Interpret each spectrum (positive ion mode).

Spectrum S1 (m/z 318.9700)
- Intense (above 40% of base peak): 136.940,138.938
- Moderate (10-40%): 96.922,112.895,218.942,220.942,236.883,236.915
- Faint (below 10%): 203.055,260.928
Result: Likely inorganic or metal-containing ion. (p = 0.80). Retention 24 s.

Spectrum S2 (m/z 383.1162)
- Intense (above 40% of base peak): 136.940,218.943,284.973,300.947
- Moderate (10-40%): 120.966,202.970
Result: Tentative composition C14H16N8NaO4+. This ion alone may not settle the call. Some main peaks are unassigned, so the spectrum may be mixed. Retention 24 s.

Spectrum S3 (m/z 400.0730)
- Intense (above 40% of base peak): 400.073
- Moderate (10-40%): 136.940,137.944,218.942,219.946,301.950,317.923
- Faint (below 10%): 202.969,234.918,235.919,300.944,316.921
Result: Tentative composition C17H19KN3O4S+. This ion alone may not settle the call. Retention 26 s.

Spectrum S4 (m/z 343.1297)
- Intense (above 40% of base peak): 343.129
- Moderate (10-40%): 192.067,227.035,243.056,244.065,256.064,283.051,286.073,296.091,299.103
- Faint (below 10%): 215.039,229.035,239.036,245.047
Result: Formula: undetermined. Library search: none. Retention 33 s.

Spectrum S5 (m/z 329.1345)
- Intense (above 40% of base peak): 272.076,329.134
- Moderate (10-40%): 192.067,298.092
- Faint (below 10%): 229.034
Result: Mass differences fit CH5N to 298.092. Ranked ion formulas (unconfirmed): C14H21N2O7+, score 0.24. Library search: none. Retention 44 s.

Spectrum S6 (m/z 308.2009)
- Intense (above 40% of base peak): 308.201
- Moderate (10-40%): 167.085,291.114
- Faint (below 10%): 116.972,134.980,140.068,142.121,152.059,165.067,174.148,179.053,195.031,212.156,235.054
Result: Ion formula C21H26NO+; adduct and structure open. Retention 56 s.

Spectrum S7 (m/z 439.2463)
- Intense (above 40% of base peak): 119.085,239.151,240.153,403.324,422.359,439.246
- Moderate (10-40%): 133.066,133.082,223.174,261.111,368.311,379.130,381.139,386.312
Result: By mass alone: 119.085 C9H11+. Formula: undetermined. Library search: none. Retention 65 s.

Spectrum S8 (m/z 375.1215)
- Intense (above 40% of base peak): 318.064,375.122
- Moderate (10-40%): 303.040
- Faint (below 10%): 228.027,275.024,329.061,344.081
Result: Tentative composition C19H22ClN4S+. The selected precursor is its M+2 isotope peak. Retention 69 s.

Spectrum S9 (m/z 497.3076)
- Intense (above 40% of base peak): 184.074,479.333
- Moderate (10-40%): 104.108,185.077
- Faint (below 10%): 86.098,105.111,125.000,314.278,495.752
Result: By mass alone: 104.108 C5H14NO+, 86.098 C5H12N+. Commonly read as 104.108 (choline), though other structures fit. Formula: undetermined. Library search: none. Retention 102 s.

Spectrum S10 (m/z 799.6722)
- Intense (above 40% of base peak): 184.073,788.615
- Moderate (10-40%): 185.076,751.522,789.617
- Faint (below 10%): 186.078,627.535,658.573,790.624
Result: Ion formula C46H92N2O6P+; adduct and structure open. Retention 450 s.

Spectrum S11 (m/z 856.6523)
- Intense (above 40% of base peak): 856.640
- Moderate (10-40%): 184.074 [C5H15NO4P+],798.629
- Faint (below 10%): 797.625 [C50H86O5P+ (loss of C2H5NO)]
Result: Tentative composition C52H91NO6P+. This ion alone may not settle the call. (p = 0.60). Retention 453 s.

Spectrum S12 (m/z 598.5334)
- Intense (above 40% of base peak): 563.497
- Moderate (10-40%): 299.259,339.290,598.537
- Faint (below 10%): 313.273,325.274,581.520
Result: Ion formula C36H72NO5+; adduct and structure open. Retention 470 s.

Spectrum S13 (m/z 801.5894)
- Intense (above 40% of base peak): 801.600 [precursor]
- Moderate (10-40%): 184.073 [C5H15NO4P+]
- Faint (below 10%): 59.063,523.371,545.354 [C31H50N2O4P+],573.488,595.468
Result: Likely the lipid SM 42:8;O2 (C47H81N2O6P, [M+H]+). (p = 0.72). Retention 551 s.

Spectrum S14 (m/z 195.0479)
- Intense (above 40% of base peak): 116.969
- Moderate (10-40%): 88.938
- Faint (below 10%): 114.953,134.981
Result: Likely inorganic or metal-containing ion. (p = 0.80). Retention 568 s.

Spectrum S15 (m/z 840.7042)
- Intense (above 40% of base peak): 840.703 [precursor]
- Moderate (10-40%): 495.437,601.516 [C39H69O4+]
- Faint (below 10%): 519.439 [C33H59O4+],521.454 [C33H61O4+],541.424 [C35H57O4+],543.438 [C35H59O4+],549.483,567.435,573.483,575.503 [C37H67O4+],623.494,782.562,823.673
Result: Ion formula C53H94NO6+; adduct and structure open. Likely class: Glycerolipids. (p = 0.97). Retention 587 s.

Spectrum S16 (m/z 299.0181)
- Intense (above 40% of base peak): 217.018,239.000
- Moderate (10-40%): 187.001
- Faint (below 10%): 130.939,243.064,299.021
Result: Mass differences fit C2H4O2 to 239.000. Ranked ion formulas (unconfirmed): C10H12NaO7S+, score 0.22. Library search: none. Retention 849 s.

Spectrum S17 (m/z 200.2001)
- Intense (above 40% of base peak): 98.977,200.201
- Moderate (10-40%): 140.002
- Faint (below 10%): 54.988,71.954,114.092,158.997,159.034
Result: Tentative composition C12H26NO+. The call may need more than this one scan. Some main peaks are unassigned, so the spectrum may be mixed. Retention 889 s.

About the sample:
Sample origin: Homo sapiens
Run details: clinical group: bipolar disorder (type I); method: positive mode QTOF; material: fasted plasma
Title: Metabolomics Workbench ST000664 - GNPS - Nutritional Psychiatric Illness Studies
Tags: Metabolomics Workbench, ST000664, MS analysis
Repository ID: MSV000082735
